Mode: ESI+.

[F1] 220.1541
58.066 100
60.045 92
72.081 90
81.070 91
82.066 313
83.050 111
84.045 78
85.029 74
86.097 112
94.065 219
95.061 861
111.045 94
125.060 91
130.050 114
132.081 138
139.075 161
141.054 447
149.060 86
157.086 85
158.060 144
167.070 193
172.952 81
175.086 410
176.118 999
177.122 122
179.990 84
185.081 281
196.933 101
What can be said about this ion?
Tentative composition C10H22NO4+. A better scan would help confirm this. Much of the strong signal is not assigned to this ion. Eluted at 32 s.

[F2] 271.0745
70.066 155 C4H8N+
72.081 55 C4H10N+
84.081 37
86.097 33
97.029 39
134.060 135 C8H8NO+
139.050 41 C6H7N2O2+
141.102 43 C7H13N2O+
149.071 37
150.055 176 C8H8NO2+
152.070 999 C8H10NO2+
153.074 96
163.087 35
175.087 84 C10H11N2O+ (CH4O3S lost)
176.094 251 C10H12N2O+•
201.123 31
219.076 171 C11H11N2O3+ (H4OS lost)
227.085 215 C10H15N2O2S+ (CO2 lost)
228.088 34
237.087 96 C11H13N2O4+ (H2S lost)
271.074 493 C11H15N2O4S+ precursor
Best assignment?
C11H15N2O4S+; most likely C11H14N2O4S as [M+H]+. No structure assigned. (p = 0.77). Eluted at 27 s.
Ranked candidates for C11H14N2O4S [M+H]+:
Cc1ncc(CO)c(C2NC(C(=O)O)CS2)c1O (23%)
Cc1ncc(CO)c(C=NC(CS)C(=O)O)c1O (in silico) (4%)
not listed (73%)

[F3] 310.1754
70.066 866 C4H8N+
71.069 43
98.060 252 C5H8NO+
116.071 241 C5H10NO2+
126.055 244 C6H8NO2+
167.118 54 C9H15N2O+
195.113 158 C10H15N2O2+
213.123 999 C10H17N2O3+ (C5H7NO lost)
214.127 125
292.048 42
310.176 393 C15H24N3O4+ precursor
What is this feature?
[M+H]+ of C15H23N3O4; probably Pro-Pro-Pro, O=C(O)C1CCCN1C(=O)C1CCCN1C(=O)C1CCCN1 or a near isomer. (p = 0.78). Eluted at 23 s.
Ranked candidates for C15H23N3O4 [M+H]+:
Pro-Pro-Pro, O=C(O)C1CCCN1C(=O)C1CCCN1C(=O)C1CCCN1 (78%)
not listed (22%)

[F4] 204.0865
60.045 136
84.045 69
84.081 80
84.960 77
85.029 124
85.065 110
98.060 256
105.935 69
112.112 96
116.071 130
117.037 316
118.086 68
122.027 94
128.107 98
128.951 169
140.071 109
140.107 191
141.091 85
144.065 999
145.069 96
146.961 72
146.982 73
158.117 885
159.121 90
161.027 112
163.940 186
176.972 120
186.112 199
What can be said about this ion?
C8H14NO5+; most likely C8H13NO5 as [M+H]+. No structure assigned. Eluted at 28 s.

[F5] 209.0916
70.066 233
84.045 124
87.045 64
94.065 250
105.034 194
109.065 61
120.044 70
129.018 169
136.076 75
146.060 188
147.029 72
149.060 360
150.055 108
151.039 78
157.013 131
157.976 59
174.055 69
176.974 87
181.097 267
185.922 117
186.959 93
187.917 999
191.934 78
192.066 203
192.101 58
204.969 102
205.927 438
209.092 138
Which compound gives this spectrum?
Best structure, with high confidence: Kynurenine, Nc1ccccc1C(=O)CC(N)C(=O)O (C10H12N2O3, [M+H]+). Eluted at 33 s.

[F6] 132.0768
72.938 119
74.024 200 C2H4NO2+ (C2H6N2 lost)
86.097 915
87.056 39
87.100 52
88.040 121 C3H6NO2+ (CH4N2 lost)
90.055 999 C3H8NO2+ (CH2N2 lost)
90.948 36
91.059 35
103.054 197
104.058 78
113.964 92
132.077 661 C4H10N3O2+ precursor
What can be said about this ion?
Likely Creatine, CN(CC(=O)O)C(=N)N (C4H9N3O2, [M+H]+). (p = 0.85). Eluted at 30 s.
Ranked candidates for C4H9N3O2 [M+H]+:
Creatine, CN(CC(=O)O)C(=N)N (85%)
not listed (15%)

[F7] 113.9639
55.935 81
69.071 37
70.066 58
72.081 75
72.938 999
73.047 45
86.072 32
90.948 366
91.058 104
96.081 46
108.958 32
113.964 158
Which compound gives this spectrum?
Reads as iron adduct ion (FeC2H4NO+). (p = 0.97). Eluted at 25 s.

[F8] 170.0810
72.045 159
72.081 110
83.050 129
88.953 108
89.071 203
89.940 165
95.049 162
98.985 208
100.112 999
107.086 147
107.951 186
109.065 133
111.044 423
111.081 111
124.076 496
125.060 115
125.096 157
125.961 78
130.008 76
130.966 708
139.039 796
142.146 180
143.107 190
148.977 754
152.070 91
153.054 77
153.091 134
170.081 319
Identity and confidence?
The ion is C8H12NO3+. A better scan would help confirm this. Much of the strong signal is not assigned to this ion. Eluted at 28 s.

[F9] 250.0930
56.966 46
136.062 999 C5H6N5+
137.065 58
178.054 64
222.043 219
232.083 52 C10H10N5O2+ (H2O lost)
240.054 51
250.093 177 C10H12N5O3+ precursor
What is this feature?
The ion is C10H12N5O3+. (p = 1.00). Eluted at 30 s.
Ranked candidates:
Adenosine, Nc1ncnc2c1ncn2C1OC(CO)C(O)C1O as [M+H-H2O]+ (30%)
Nc1ncnc2c1ncn2C1OC(CO)=CC1O as [M+H]+ (7%)
5-(6-aminopurin-9-yl)-3-hydroxyoxolane-2-carbaldehyde, Nc1ncnc2c1ncn2C1CC(O)C(C=O)O1 as [M+H]+ (5%)
not listed (58%)

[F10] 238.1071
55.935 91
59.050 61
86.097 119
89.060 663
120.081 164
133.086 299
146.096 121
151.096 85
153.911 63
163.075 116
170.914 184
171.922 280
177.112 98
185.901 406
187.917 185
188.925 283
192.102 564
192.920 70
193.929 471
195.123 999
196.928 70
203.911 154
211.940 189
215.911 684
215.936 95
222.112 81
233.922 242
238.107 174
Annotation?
C12H16NO4+; most likely C12H15NO4 as [M+H]+. No structure assigned. Much of the strong signal is not assigned to this ion. Eluted at 33 s.

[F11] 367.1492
70.066 70 C4H8N+
84.045 42 C4H6NO+
119.049 43 C8H7O+
120.081 999 C8H10N+
121.084 49
136.076 411 C8H10NO+
141.066 61 C6H9N2O2+
144.081 120 C10H10N+
146.060 38
156.081 97 C11H10N+
159.077 81 C6H11N2O3+
165.055 73 C9H9O3+
166.086 605 C9H12NO2+
167.090 43
170.060 53 C11H8NO+
178.053 47
182.081 91 C9H12NO3+
184.075 69 C12H10NO+
187.071 41 C7H11N2O4+
188.071 94 C11H10NO2+
202.086 98 C12H12NO2+
205.097 48 C11H13N2O2+
222.044 130
229.097 126 C13H13N2O2+
230.081 219 C13H12NO3+
239.102 52 C11H15N2O4+
247.107 118 C13H15N2O3+
332.112 46
Best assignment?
C17H23N2O7+; most likely C17H22N2O7 as [M+H]+. No structure assigned. (p = 0.77). Eluted at 31 s.
Ranked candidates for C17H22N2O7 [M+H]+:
Tryptophan 2-C-mannoside, NC(Cc1c(C2OC(CO)C(O)C(O)C2O)[nH]c2ccccc12)C(=O)O (28%)
1-beta-D-Glucopyranosyl-L-tryptophan, NC(Cc1cn(C2OC(CO)C(O)C(O)C2O)c2ccccc12)C(=O)O (7%)
not listed (65%)

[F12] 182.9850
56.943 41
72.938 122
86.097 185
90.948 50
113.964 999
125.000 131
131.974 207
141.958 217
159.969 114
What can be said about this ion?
Likely inorganic or metal-containing ion. (p = 0.80). Eluted at 29 s.

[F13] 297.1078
70.066 46 C4H8N+
85.040 86 C3H5N2O+
88.040 135 C3H6NO2+
107.049 34
120.081 80 C8H10N+
123.044 31
132.081 35
136.076 185 C8H10NO+
152.057 40
165.054 264 C9H9O3+
166.072 999 C5H12NO5+
167.076 44
182.081 189 C9H12NO3+
216.065 83 C12H10NO3+ (CH7NO3 lost)
233.092 37
234.112 107
237.087 42 C11H13N2O4+ (C2H4O2 lost)
251.102 108 C12H15N2O4+ (CH2O2 lost)
262.071 67 C13H12NO5+ (H2O + NH3 lost)
262.107 64
280.118 89
Annotation?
[M+H]+ of C13H16N2O6; a weak lead is Aspartyltyrosine, NC(CC(=O)O)C(=O)NC(Cc1ccc(O)cc1)C(=O)O or something close to it. (p = 0.60). Eluted at 30 s.
Ranked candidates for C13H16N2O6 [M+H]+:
Aspartyltyrosine, NC(CC(=O)O)C(=O)NC(Cc1ccc(O)cc1)C(=O)O (60%)
NC(CC(=O)NC(Cc1ccc(O)cc1)C(=O)O)C(=O)O (8%)
not listed (32%)

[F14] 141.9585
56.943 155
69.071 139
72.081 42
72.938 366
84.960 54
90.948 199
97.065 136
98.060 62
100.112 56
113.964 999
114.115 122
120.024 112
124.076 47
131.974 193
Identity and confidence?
Likely inorganic or metal-containing ion. (p = 0.80). Eluted at 24 s.

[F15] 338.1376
56.050 78 C3H6N+
60.045 177 C2H6NO+
70.066 90 C4H8N+
74.061 111 C3H8NO+
84.045 96 C4H6NO+
98.060 269 C5H8NO+
104.053 214 C4H10NS+
110.072 267 C5H8N3+
116.071 999 C5H10NO2+
133.032 180 C5H9O2S+
136.062 89
136.087 123 C7H10N3+
143.081 695 C6H11N2O2+
144.085 65
150.058 796 C5H12NO2S+
161.092 711 C6H13N2O3+
166.061 128 C7H8N3O2+
171.076 112 C7H11N2O3+
181.108 138
189.087 660 C7H13N2O4+
192.077 77 C9H10N3O2+
208.072 169 C9H10N3O3+
209.103 328 C8H17O6+
215.084 91
251.106 124 C9H19N2O4S+ (C3H5NO2 lost)
261.090 94 C10H17N2O4S+ (C2H7NO2 lost)
269.160 69
320.127 114 C12H22N3O5S+ (H2O lost)
What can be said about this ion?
[M+H]+ of C12H23N3O6S; a weak lead is Ser-Thr-Met, CSCCC(NC(=O)C(NC(=O)C(N)CO)C(C)O)C(=O)O or something close to it. (p = 0.52). Eluted at 25 s.
Ranked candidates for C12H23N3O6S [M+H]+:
Ser-Thr-Met, CSCCC(NC(=O)C(NC(=O)C(N)CO)C(C)O)C(=O)O (41%)
not listed (59%)

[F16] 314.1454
70.066 452 C4H8N+
116.071 136 C5H10NO2+
137.046 999 C5H5N4O+
138.049 38
149.060 60 C9H9O2+
169.134 66 C9H17N2O+
171.113 150 C8H15N2O2+
199.108 87 C9H15N2O3+
200.111 46
217.118 56 C9H17N2O4+ (C3H3N3O lost)
250.107 36
296.113 41
Best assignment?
Tentative composition C12H20N5O5+. Another ion of the same compound would help confirm this. (p = 0.52). Eluted at 24 s.

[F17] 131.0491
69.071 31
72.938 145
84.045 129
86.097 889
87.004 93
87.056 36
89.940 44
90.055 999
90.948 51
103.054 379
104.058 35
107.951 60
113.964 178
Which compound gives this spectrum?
Mass differences fit CO to 103.054. Small ions: 103.054 C8H7+. Eluted at 32 s.

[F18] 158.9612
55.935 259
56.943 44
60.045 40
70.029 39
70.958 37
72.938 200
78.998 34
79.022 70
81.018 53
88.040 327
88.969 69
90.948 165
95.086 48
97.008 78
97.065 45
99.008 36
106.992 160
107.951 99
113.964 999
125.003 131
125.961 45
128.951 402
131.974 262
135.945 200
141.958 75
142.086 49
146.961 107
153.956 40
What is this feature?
Likely inorganic or metal-containing ion. (p = 0.80). Eluted at 25 s.

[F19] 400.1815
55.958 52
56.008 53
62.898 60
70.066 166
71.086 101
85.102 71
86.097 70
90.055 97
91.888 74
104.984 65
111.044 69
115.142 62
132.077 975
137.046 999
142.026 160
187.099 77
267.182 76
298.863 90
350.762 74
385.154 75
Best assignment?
Small ions: 137.046 C5H5N4O+, 111.044 C6H7O2+, 90.055 C3H8NO2+, 86.097 C5H12N+, 85.102 C6H13+. Eluted at 23 s.

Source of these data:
Species: Homo sapiens
Acquired on: Q Exactive
Study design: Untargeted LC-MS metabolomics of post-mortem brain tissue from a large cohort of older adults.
Material: brain tissue
Title: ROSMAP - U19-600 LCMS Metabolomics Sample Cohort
